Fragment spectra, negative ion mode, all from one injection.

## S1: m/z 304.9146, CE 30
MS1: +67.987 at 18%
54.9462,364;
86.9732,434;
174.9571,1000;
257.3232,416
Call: Likely inorganic or metal-containing ion. Elutes at 135 s.

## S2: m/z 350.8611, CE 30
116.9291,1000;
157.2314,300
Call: Likely inorganic or metal-containing ion. This scan alone may not settle the call. Elutes at 138 s.

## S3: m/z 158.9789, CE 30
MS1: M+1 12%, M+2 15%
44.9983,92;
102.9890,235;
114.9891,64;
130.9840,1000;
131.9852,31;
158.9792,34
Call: Reads as magnesium adduct ion (MgC3H3O6-). Elutes at 139 s.

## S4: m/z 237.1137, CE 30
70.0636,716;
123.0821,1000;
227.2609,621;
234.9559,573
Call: Composition C13H17O4-; not identified further. The spectrum may be mixed. Elutes at 140 s.

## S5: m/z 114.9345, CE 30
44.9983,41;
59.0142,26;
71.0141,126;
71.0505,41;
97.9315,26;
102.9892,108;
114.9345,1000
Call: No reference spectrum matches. No formula scored well. Elutes at 142 s.

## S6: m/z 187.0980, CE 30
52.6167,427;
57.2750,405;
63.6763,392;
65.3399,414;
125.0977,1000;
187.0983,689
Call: Composition C9H15O4-; not identified further. This scan alone may not settle the call. The spectrum may be mixed. Elutes at 148 s.

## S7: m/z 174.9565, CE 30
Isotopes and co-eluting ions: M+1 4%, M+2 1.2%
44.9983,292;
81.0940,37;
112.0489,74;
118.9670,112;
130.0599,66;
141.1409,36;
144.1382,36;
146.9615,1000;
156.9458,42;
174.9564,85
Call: Likely inorganic or metal-containing ion. This scan alone may not settle the call. Elutes at 161 s.

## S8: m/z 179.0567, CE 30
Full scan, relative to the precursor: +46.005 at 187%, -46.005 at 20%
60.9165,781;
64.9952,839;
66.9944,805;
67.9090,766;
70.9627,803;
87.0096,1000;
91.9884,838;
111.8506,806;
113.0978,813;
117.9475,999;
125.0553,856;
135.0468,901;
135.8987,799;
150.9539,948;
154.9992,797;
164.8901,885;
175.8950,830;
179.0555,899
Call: Best ion formula, uncertain: C6H11O6-. Much of the strong signal is not assigned to this ion. Elutes at 164 s.

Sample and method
Acquired on: Thermo Orbitrap Exploris 120
Strain: isolate CR2
Method: negative ion mode
Treatment: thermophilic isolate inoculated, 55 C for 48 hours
Group: thermophile
Material: sterilized milk culture
Sample: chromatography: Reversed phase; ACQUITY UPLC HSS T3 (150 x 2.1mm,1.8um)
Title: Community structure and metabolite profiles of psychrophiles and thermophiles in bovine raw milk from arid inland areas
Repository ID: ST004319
